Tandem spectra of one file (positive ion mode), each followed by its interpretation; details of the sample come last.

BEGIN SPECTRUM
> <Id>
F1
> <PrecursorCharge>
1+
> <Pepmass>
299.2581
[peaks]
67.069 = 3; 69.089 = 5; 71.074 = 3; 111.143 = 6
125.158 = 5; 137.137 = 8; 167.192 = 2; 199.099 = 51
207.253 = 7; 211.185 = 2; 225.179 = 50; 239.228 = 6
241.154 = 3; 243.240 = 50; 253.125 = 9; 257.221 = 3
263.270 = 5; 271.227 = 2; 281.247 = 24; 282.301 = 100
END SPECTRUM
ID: Likely formula C18H34O3 ([M+H]+, ion C18H35O3+). Retention time: 22.8 min.

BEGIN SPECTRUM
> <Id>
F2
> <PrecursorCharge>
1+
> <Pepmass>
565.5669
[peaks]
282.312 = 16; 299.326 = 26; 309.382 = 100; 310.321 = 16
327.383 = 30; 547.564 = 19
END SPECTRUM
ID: Best ion formula, uncertain: C36H73N2O2+. A better scan would help confirm this. Much of the strong signal is not assigned to this ion. Retention time: 22.8 min.

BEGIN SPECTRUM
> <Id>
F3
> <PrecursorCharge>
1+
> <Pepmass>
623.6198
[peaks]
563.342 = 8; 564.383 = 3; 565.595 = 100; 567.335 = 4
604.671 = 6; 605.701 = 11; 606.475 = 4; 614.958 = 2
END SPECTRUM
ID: Likely inorganic or metal-containing ion. A better scan would help confirm this. Confidence 0.78. Retention time: 22.9 min.

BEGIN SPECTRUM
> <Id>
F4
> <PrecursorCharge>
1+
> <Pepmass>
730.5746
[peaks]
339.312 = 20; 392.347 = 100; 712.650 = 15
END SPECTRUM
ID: Ion formula C41H81NO7P+; adduct and structure open. A better scan would help confirm this. Retention time: 23.0 min.

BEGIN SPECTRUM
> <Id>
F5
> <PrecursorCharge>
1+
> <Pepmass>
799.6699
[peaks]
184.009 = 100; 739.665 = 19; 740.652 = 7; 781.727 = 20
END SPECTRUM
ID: Ion formula C46H92N2O6P+; adduct and structure open. A better scan would help confirm this. Much of the strong signal is not assigned to this ion. Retention time: 23.1 min.

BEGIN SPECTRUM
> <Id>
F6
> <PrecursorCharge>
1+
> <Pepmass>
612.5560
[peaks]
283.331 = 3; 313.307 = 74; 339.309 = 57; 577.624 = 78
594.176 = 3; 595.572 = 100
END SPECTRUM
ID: Best ion formula, uncertain: C37H74NO5+. Much of the strong signal is not assigned to this ion. Retention time: 23.3 min.

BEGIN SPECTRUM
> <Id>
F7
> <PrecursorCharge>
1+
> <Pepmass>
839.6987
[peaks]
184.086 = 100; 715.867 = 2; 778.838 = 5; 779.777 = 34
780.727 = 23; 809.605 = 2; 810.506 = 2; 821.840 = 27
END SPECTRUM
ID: Likely formula C49H95N2O6P ([M+H]+, ion C49H96N2O6P+). Likely class: Sphingolipids. A better scan would help confirm this. Confidence 0.83. Retention time: 23.3 min.

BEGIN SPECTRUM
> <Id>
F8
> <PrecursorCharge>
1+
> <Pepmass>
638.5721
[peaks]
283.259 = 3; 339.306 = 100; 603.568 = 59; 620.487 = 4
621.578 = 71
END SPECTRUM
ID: Likely inorganic or metal-containing ion. Confidence 0.80. Retention time: 23.4 min.

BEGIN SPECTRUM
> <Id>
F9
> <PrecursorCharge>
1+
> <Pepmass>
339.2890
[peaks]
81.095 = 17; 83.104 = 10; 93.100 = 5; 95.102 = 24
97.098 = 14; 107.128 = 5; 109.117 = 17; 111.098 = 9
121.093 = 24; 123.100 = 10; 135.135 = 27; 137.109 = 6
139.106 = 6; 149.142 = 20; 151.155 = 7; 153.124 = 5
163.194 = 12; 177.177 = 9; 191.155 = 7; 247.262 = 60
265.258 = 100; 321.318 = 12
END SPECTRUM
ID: Best ion formula, uncertain: C21H39O3+. A better scan would help confirm this. Retention time: 23.4 min.

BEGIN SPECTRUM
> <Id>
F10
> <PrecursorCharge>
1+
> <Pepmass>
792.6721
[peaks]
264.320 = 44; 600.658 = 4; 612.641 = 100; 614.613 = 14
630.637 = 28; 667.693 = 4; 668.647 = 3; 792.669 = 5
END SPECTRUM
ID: Ion formula C48H90NO7+; adduct and structure open. A better scan would help confirm this. Retention time: 23.5 min.

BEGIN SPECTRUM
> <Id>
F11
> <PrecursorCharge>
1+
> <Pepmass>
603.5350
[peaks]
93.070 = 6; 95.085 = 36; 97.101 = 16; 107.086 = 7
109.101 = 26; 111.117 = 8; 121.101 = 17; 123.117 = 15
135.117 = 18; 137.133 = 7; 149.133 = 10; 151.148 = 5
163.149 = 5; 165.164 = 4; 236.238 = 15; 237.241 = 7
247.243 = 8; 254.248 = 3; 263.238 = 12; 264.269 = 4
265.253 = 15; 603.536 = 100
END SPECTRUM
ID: Likely formula C39H72O5 ([M+H-H2O]+, ion C39H71O4+). Likely class: Glycerolipids. Confidence 0.87. Retention time: 23.5 min.
Fragment ions: 603.536 C39H71O4+ (precursor); 265.253 C18H33O+; 263.238 C18H31O+; 247.243 C18H31+; 165.164 C12H21+; 163.149 C12H19+; 151.148 C11H19+; 149.133 C11H17+; 137.133 C10H17+; 135.117 C10H15+; 123.117 C9H15+; 121.101 C9H13+; 111.117 C8H15+; 109.101 C8H13+; 107.086 C8H11+; 97.101 C7H13+; 95.085 C7H11+; 93.070 C7H9+

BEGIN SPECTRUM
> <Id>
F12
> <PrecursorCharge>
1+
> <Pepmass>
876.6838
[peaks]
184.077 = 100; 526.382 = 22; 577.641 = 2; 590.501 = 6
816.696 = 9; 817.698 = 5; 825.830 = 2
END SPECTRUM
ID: Best ion formula, uncertain: C52H95NO7P+. Confidence 0.72. Retention time: 23.7 min.
Fragment ions: 526.382 C30H55O5P+•; 184.077 C12H10NO+

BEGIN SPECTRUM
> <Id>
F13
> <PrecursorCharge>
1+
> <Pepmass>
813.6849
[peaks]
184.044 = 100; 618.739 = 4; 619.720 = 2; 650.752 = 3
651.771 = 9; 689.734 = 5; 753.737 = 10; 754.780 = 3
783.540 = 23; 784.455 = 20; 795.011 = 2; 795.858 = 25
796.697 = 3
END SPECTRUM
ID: Probably SM 42:2;O2, C47H93N2O6P, as [M+H]+. A better scan would help confirm this. Confidence 0.88. Retention time: 23.8 min.

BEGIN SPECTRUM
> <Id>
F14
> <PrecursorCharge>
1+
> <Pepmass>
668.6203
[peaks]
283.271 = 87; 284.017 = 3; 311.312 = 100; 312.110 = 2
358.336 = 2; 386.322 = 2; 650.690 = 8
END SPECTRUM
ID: Best ion formula, uncertain: C41H82NO5+. A better scan would help confirm this. Much of the strong signal is not assigned to this ion. Retention time: 23.8 min.

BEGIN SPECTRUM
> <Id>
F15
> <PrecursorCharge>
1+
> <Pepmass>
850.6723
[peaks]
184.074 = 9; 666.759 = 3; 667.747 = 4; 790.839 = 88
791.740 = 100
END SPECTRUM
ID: Best ion formula, uncertain: C50H93NO7P+. A better scan would help confirm this. Much of the strong signal is not assigned to this ion. Retention time: 23.9 min.

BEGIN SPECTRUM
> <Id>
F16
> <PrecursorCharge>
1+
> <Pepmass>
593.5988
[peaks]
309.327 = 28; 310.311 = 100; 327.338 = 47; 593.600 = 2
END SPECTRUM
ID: [M+H]+ of C38H76N2O2; probably CCCCCCCCCCCCCCCCCC(=O)NCCNC(=O)CCCCCCCCCCCCCCCCC or a near isomer. Likely class: Fatty Acyls. Confidence 0.75. Retention time: 23.9 min.
Fragment ions: 593.600 C38H77N2O2+ (precursor); 327.338 C20H43N2O+; 310.311 C20H40NO+; 309.327 C20H41N2+
Chance of each structure for C38H76N2O2 [M+H]+: CCCCCCCCCCCCCCCCCC(=O)NCCNC(=O)CCCCCCCCCCCCCCCCC (0.75); other (0.25)

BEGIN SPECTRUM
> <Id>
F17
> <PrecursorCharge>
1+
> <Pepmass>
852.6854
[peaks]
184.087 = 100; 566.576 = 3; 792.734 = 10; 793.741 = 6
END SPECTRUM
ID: Best ion formula, uncertain: C50H95NO7P+. A better scan would help confirm this. Retention time: 24.0 min.

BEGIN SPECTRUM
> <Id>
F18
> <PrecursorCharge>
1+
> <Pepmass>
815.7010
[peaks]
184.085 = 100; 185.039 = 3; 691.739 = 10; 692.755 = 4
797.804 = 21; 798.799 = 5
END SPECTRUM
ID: Probably SM 42:1;O2, C47H95N2O6P, as [M+H]+. Confidence 0.70. Retention time: 24.0 min.

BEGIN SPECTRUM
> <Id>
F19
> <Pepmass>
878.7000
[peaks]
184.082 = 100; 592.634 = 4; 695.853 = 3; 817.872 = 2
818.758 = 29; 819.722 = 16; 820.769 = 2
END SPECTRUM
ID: Best ion formula, uncertain: C52H97NO7P+. A better scan would help confirm this. Retention time: 24.0 min.

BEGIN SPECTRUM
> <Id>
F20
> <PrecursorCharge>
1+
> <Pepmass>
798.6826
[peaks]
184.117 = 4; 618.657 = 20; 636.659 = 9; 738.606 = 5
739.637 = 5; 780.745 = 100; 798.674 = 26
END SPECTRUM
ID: Ion formula C47H92NO8+; adduct and structure open. A better scan would help confirm this. Much of the strong signal is not assigned to this ion. Retention time: 24.0 min.

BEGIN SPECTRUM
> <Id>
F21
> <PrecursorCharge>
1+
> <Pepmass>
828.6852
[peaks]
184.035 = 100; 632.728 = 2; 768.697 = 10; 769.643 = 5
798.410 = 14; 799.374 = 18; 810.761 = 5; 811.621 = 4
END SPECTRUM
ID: Ion formula C48H95NO7P+; adduct and structure open. A better scan would help confirm this. Much of the strong signal is not assigned to this ion. Retention time: 24.2 min.

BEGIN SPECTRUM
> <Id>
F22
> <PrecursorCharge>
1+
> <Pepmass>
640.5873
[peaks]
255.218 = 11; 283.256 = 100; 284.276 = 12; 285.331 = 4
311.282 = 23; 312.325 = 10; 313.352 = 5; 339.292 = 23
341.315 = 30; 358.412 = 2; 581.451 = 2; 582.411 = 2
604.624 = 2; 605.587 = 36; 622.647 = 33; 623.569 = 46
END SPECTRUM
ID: Best ion formula, uncertain: C39H78NO5+. Retention time: 24.3 min.

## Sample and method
Instrument: LTQ Velos ETD
Run type: pooled QC
Method: LC-MS/MS lipidomics positive mode
Title: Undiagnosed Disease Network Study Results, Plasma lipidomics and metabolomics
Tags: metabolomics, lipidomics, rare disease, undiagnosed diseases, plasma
